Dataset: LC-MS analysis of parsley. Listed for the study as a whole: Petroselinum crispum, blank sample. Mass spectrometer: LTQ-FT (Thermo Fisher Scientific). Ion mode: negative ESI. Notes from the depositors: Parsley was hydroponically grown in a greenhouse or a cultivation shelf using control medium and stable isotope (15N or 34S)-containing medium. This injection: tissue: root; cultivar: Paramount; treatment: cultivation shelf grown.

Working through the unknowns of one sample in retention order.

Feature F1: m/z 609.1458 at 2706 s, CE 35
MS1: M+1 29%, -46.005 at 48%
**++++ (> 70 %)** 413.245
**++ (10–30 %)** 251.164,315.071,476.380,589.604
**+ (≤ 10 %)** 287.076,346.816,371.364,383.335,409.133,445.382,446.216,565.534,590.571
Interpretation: Ion formula C27H29O16-; adduct and structure open. Much of the strong signal is not assigned to this ion.

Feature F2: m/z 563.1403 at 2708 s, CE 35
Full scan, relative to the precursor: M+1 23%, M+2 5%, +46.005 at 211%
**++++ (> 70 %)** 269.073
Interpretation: Ion formula probably C26H27O14-. This scan alone may not settle the call. Much of the strong signal is not assigned to this ion.

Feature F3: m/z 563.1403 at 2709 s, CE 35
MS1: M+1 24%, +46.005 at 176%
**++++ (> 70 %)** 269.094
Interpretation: Ion formula probably C26H27O14-. This scan alone may not settle the call. Much of the strong signal is not assigned to this ion.

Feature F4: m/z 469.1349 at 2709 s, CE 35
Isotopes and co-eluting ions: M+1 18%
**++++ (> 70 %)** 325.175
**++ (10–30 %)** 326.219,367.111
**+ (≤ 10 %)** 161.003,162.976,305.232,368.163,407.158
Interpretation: Ion formula C21H25O12-; adduct and structure open. This scan alone may not settle the call. Much of the strong signal is not assigned to this ion.

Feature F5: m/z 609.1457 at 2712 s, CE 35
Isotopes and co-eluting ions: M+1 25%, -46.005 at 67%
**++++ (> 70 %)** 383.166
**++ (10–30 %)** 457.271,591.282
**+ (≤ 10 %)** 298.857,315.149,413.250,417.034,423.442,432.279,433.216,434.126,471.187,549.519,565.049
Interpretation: Ion formula probably C27H29O16-.

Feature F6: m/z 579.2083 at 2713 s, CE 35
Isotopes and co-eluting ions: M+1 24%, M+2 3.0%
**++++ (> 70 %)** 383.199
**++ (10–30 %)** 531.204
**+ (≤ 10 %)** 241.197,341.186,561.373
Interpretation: Ion formula probably C28H35O13-. This scan alone may not settle the call.

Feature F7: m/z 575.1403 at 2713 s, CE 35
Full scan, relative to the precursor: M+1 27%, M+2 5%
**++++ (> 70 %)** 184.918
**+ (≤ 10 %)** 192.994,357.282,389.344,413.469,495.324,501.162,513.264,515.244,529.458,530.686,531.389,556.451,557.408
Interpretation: Ion formula probably C27H27O14-. Much of the strong signal is not assigned to this ion.

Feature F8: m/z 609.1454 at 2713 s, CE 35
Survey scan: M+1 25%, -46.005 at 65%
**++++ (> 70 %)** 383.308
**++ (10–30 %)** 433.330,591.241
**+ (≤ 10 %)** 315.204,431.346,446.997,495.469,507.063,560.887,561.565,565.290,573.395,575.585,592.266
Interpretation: Ion formula probably C27H29O16-. Much of the strong signal is not assigned to this ion.

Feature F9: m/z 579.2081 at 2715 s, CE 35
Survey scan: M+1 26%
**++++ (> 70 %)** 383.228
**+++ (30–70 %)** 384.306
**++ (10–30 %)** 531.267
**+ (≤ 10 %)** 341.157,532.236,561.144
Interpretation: Ion formula probably C28H35O13-. This scan alone may not settle the call. Much of the strong signal is not assigned to this ion.

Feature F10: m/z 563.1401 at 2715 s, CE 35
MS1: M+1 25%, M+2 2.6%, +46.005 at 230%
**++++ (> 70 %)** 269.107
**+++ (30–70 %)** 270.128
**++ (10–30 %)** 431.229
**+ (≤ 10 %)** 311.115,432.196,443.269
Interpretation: Ion formula C26H27O14-; adduct and structure open. This scan alone may not settle the call. Much of the strong signal is not assigned to this ion.

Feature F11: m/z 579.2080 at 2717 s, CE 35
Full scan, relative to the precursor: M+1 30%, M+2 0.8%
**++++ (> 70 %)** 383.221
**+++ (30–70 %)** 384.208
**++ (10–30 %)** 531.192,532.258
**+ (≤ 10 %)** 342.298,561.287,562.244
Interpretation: Ion formula probably C28H35O13-. This scan alone may not settle the call.

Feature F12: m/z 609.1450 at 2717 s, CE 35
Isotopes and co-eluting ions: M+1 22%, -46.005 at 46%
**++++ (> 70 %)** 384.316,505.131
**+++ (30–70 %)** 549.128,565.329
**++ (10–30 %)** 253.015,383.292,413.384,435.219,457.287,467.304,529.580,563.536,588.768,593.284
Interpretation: Ion formula probably C27H29O16-. Much of the strong signal is not assigned to this ion.

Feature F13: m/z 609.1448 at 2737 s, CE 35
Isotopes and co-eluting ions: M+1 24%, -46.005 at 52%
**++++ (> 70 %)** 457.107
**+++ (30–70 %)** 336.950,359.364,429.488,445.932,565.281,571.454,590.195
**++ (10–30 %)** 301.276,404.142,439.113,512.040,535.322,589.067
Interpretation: Ion formula probably C27H29O16-. Much of the strong signal is not assigned to this ion.

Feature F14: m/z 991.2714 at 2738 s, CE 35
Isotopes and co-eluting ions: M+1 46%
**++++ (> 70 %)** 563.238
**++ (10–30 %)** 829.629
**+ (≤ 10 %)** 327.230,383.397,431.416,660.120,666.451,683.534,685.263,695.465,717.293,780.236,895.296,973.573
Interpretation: Ion formula probably C45H51O25-. This scan alone may not settle the call.

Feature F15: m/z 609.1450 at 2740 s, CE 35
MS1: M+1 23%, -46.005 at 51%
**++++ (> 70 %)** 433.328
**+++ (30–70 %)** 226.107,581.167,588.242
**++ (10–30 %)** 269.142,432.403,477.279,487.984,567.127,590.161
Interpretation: Ion formula probably C27H29O16-. Much of the strong signal is not assigned to this ion.
